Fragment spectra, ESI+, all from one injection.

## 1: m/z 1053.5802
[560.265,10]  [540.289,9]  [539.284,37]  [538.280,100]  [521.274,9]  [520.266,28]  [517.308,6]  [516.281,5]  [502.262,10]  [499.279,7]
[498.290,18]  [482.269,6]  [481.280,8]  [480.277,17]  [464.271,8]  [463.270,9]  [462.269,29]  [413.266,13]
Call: Composition C52H90N2NaO14S2+; not identified further. Much of the strong signal is not assigned to this ion. Eluted at 4.3 min.

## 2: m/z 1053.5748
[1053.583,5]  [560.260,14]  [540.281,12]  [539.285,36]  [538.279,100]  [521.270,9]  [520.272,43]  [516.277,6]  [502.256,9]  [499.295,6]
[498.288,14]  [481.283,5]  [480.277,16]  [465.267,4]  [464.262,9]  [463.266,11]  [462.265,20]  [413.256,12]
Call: Composition C52H90N2NaO14S2+; not identified further. Much of the strong signal is not assigned to this ion. Eluted at 4.4 min.

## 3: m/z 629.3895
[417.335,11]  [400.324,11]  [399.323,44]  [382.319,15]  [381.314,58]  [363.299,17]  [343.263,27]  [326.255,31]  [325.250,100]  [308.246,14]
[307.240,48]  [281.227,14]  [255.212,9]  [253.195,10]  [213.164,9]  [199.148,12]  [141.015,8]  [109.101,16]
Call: Ion formula probably C33H57O11+. A better scan would help confirm this. Estimated probability 0.81. Eluted at 4.7 min.
Assigned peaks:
- 417.335: C27H45O3+
- 399.323: C27H43O2+
- 343.263: C23H35O2+
- 325.250: C23H33O+
- 307.240: C23H31+
- 281.227: C21H29+
- 255.212: C19H27+
- 253.195: C19H25+
- 213.164: C16H21+
- 199.148: C15H19+
- 109.101: C8H13+

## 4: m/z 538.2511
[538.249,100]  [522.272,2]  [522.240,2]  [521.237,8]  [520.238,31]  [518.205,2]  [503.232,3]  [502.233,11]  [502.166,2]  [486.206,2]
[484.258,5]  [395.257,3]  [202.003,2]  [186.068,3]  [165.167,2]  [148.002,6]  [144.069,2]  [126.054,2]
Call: Neutral losses: H2O to 520.238, 2 H2O to 502.233. Formula candidates: C29H36N3O7+ (score 0.21, explains 66%); C26H42ClNNaO7+ (score 0.09, explains 70%). Eluted at 4.7 min.

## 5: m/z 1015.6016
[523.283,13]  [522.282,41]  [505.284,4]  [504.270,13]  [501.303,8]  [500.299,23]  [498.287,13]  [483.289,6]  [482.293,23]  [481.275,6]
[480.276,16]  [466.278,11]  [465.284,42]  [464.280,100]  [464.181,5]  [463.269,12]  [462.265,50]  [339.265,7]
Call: Ion formula probably C54H88NaO16+. Another ion of the same compound would help confirm this. Estimated probability 0.63. Eluted at 4.8 min.

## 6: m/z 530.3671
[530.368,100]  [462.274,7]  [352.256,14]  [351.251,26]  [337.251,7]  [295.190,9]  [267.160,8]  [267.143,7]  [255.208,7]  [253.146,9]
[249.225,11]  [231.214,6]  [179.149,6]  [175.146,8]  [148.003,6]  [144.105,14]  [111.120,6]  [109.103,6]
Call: Ion formula probably C28H52NO8+. Another ion of the same compound would help confirm this. Estimated probability 0.58. Eluted at 4.8 min.
Assigned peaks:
- 530.368: precursor
- 351.251: C21H35O4+
- 295.190: C17H27O4+
- 267.160: C15H23O4+
- 267.143: C11H23O7+
- 255.208: C19H27+
- 175.146: C13H19+
- 109.103: C8H13+

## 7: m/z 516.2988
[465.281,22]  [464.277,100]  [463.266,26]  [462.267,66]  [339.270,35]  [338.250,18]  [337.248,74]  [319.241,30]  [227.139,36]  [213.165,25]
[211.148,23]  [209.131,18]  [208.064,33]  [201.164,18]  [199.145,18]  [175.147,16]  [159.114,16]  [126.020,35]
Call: Composition C26H46NO7S+; not identified further. Likely class: Steroids and steroid derivatives. Estimated probability 0.98. Eluted at 4.8 min.
Assigned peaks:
- 462.267: C26H40NO4S+ (loss of 3 H2O)
- 319.241: C24H31+
- 211.148: C16H19+
- 209.131: C16H17+
- 208.064: C7H14NO4S+
- 201.164: C15H21+
- 175.147: C13H19+
- 126.020: C2H8NO3S+

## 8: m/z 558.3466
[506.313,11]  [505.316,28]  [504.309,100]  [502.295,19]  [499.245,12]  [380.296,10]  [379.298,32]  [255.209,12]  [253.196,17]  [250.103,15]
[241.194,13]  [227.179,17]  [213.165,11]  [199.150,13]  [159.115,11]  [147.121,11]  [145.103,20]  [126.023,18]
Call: Tentatively CC(CCCC(C)C1CCC2C3C(O)CC4CC(O)CCC4(C)C3CC(O)C12C)C(=O)NCCS(=O)(=O)O or a related isomer (C29H51NO7S, [M+H]+). Likely class: Steroids and steroid derivatives. Estimated probability 0.50. Eluted at 4.9 min.
Assigned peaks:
- 505.316: C26H49O7S+ (loss of C3H3N)
- 504.309: C29H46NO4S+ (loss of 3 H2O)
- 255.209: C19H27+
- 241.194: C18H25+
- 227.179: C17H23+
- 159.115: C12H15+
- 147.121: C8H19S+
- 145.103: C8H17S+
- 126.023: C2H8NO3S+
Candidates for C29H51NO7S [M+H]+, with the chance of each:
- CC(CCCC(C)C1CCC2C3C(O)CC4CC(O)CCC4(C)C3CC(O)C12C)C(=O)NCCS(=O)(=O)O: 40%
- CC(CCCC(C)C1CCC2C3C(O)CC4CC(O)CC(O)C4(C)C3CCC12C)C(=O)NCCS(=O)(=O)O: 6%
- something else: 54%

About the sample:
Source given for the study: animalia
Instrument: maXis
Preparation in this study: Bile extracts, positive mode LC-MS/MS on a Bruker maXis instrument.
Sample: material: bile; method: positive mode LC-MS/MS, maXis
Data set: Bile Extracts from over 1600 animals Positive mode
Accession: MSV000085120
